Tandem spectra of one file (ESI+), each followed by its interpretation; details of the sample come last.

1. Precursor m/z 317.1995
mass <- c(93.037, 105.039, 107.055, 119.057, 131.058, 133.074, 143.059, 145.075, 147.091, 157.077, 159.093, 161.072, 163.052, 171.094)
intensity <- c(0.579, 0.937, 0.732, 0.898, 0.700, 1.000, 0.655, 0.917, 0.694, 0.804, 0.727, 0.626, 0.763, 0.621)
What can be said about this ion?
Formula: undetermined. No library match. Eluted at 3.3 min.

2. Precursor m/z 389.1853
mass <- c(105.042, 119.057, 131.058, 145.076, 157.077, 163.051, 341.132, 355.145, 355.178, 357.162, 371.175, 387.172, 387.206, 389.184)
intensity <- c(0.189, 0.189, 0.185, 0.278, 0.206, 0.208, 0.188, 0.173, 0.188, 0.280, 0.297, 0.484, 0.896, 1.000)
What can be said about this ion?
Mass differences fit H2O to 371.175. Formula: undetermined. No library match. Eluted at 2.7 min.

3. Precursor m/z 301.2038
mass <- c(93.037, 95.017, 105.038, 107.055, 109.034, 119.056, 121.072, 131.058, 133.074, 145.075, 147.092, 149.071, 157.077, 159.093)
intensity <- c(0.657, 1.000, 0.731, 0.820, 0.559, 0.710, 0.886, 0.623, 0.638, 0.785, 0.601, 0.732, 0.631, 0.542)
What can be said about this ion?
Formula: undetermined. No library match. Eluted at 2.9 min.

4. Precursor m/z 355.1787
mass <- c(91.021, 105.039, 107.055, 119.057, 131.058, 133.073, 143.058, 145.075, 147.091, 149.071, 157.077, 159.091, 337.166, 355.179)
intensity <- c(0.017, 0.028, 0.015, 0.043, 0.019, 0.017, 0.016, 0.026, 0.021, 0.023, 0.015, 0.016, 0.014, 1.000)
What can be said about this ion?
Formula: undetermined. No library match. Eluted at 3.5 min.

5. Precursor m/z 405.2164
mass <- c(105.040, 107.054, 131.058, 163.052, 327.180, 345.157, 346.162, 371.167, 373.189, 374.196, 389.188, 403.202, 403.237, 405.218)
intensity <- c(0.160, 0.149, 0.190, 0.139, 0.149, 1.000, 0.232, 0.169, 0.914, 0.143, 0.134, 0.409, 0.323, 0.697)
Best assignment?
Mass differences fit CH4O to 373.189. Formula: undetermined. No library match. Eluted at 2.8 min.

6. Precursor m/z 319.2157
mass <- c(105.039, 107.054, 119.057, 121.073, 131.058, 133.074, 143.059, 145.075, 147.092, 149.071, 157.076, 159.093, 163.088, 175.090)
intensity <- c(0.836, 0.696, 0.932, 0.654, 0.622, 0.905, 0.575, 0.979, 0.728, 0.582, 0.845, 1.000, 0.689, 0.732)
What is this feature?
Formula: undetermined. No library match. Eluted at 3.1 min.

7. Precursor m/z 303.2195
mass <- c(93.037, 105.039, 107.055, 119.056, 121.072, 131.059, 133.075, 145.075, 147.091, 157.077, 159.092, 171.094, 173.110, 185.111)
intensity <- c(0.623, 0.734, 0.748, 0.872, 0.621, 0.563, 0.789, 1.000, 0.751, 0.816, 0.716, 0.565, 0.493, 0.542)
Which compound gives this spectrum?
Formula: undetermined. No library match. Eluted at 3.1 min.

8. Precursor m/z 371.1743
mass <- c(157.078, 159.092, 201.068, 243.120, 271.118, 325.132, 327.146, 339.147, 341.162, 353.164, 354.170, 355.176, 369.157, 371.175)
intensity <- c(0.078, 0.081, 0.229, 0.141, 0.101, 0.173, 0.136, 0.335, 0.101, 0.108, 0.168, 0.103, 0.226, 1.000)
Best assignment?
Mass differences fit H2O to 353.164, CH2O to 341.162, CH4O to 339.147, C2H6O to 325.132. Formula: undetermined. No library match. Eluted at 2.9 min.

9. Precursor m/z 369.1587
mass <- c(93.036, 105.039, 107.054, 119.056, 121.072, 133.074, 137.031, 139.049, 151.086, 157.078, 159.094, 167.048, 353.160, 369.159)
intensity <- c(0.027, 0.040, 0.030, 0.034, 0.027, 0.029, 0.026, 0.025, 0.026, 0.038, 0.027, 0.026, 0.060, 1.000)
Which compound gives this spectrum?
Formula: undetermined. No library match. Eluted at 3.4 min.

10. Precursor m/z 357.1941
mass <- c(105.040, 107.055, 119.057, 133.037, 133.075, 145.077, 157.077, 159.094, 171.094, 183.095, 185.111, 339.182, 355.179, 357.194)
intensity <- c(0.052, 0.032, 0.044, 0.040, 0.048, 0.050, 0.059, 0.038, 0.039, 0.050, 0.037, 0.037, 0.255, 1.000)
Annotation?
Mass differences fit H2O to 339.182. Ranked ion formulas (unconfirmed): C17H30N2O4P+ (50% of fragment height). Top candidate: [M+H]+ of C17H29N2O4P. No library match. Eluted at 3.0 min.

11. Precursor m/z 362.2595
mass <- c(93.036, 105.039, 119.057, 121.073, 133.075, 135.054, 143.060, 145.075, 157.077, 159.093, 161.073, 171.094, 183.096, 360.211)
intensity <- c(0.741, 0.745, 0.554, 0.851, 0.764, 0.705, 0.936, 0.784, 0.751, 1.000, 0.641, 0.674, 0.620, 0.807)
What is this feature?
Low-mass fragments fit 143.060 C9H7N2+. Formula: undetermined. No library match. Eluted at 2.8 min.

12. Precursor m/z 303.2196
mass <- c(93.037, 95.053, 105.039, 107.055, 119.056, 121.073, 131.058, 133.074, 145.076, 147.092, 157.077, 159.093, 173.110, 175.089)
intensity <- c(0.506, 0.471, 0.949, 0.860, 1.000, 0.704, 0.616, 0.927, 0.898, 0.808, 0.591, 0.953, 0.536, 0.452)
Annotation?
Formula: undetermined. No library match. Eluted at 3.8 min.

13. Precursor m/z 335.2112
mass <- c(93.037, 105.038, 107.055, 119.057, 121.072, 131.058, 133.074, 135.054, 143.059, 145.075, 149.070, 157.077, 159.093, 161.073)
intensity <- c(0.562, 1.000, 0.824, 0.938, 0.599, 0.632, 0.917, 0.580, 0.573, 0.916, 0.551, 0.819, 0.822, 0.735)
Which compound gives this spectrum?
Low-mass fragments fit 149.070 C8H9N2O+. Formula: undetermined. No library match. Eluted at 3.7 min.

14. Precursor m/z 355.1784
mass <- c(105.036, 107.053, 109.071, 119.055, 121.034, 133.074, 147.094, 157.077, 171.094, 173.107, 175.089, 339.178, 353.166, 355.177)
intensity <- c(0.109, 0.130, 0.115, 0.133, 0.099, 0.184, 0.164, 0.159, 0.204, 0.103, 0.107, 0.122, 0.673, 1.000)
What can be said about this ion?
Formula: undetermined. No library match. Eluted at 3.0 min.

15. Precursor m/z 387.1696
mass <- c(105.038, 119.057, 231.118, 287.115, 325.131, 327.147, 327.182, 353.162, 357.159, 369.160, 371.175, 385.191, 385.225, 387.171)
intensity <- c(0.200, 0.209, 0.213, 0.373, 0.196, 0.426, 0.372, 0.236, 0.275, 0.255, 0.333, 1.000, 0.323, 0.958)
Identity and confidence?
Mass differences fit CH2O to 357.159, C2H4O2 to 327.147. Formula: undetermined. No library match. Eluted at 2.7 min.

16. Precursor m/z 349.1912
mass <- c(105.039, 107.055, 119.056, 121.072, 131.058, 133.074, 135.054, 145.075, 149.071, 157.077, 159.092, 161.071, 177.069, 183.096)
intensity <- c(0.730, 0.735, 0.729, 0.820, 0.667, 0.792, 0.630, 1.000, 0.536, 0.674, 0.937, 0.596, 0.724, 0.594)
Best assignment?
Formula: undetermined. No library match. Eluted at 3.9 min.

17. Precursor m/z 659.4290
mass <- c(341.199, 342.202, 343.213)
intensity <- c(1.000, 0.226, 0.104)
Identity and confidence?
Ion formula probably C40H60NaO6+. A better scan would help confirm this. Eluted at 3.3 min.

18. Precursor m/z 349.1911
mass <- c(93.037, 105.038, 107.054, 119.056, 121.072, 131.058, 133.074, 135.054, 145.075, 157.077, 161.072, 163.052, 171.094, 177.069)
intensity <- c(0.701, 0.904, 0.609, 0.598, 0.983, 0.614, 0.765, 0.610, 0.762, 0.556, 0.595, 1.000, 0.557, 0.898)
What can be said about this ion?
Formula: undetermined. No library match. Eluted at 3.5 min.

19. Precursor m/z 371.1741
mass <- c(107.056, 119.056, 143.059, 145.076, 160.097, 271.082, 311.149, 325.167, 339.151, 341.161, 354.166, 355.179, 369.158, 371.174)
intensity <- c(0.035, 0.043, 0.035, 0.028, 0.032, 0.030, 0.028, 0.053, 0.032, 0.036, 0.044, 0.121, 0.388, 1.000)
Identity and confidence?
Low-mass fragments fit 160.097 C7H14NO3+. Formula: undetermined. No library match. Eluted at 3.3 min.

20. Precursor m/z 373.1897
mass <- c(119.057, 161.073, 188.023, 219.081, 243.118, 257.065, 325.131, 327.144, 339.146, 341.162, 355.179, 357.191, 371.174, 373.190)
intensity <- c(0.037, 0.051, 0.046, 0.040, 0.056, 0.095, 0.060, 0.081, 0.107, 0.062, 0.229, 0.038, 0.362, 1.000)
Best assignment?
Mass differences fit H2O to 355.179, CH4O to 341.162. Formula: undetermined. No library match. Eluted at 3.1 min.

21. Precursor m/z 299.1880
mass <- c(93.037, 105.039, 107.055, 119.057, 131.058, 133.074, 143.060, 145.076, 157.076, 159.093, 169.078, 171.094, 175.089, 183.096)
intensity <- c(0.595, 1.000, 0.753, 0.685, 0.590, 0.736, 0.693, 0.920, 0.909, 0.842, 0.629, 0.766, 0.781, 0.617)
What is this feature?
Low-mass fragments fit 143.060 C9H7N2+. Formula: undetermined. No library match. Eluted at 3.5 min.

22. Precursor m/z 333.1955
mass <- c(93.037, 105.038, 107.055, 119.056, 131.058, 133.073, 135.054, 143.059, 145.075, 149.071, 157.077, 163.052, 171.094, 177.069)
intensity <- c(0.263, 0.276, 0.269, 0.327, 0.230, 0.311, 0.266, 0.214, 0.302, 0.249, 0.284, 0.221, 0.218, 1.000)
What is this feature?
Formula: undetermined. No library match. Eluted at 3.9 min.

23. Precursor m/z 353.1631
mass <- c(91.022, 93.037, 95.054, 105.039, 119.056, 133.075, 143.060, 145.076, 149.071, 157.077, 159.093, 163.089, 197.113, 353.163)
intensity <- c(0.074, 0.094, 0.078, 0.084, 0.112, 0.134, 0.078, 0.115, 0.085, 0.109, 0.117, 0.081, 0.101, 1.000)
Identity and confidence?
Low-mass fragments fit 143.060 C9H7N2+. Formula: undetermined. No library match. Eluted at 3.1 min.

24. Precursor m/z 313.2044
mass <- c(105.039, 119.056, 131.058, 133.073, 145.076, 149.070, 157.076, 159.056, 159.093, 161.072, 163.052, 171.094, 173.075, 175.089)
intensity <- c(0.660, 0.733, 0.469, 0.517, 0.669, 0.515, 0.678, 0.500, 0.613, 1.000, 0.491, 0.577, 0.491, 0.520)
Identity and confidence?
Formula: undetermined. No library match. Eluted at 3.4 min.

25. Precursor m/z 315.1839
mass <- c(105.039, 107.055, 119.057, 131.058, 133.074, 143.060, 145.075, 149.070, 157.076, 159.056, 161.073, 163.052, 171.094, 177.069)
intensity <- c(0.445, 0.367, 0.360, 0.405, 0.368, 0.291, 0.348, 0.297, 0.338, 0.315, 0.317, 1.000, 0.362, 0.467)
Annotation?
Formula: undetermined. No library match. Eluted at 3.8 min.

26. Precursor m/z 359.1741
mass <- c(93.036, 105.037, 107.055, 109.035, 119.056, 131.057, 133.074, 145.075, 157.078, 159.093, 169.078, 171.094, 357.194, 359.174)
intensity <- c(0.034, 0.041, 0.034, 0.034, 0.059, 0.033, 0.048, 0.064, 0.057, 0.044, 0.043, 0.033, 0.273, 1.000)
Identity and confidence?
Formula: undetermined. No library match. Eluted at 2.9 min.

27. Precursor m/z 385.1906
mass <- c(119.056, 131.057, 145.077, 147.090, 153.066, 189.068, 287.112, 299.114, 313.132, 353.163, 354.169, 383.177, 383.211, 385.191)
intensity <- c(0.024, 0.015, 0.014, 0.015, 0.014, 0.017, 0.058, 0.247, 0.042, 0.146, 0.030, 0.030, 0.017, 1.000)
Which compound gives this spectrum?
Mass differences fit CH4O to 353.163. Low-mass fragments fit 153.066 C7H9N2O2+. Formula: undetermined. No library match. Eluted at 3.4 min.

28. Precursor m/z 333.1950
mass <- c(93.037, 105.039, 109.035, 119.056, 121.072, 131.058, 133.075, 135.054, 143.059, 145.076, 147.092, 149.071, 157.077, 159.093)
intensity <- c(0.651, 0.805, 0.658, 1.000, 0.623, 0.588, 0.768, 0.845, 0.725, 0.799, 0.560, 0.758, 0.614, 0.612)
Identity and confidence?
Formula: undetermined. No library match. Eluted at 2.8 min.

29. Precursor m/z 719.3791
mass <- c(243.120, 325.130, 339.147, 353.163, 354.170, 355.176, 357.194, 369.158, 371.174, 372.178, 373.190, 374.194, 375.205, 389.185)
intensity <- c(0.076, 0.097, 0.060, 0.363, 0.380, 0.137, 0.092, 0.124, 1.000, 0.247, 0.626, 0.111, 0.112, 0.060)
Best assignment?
Ranked ion formulas (unconfirmed): C34H59N2O12S+ (100% of fragment height). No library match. Eluted at 3.0 min.

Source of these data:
Sample origin: Sarcophyton glaucum
Instrument: maXis
Extract: dichloromethane-methanol (1:1)
Setting: marine, 5-30 m depth
Method: C18 reverse phase, ESI positive, maXis
Material: soft coral, dried
Study: Indonesian Marine Soft Coral in Sabang Island 2020
Tags: Diterpenoid, Cembrane, Sabang Island
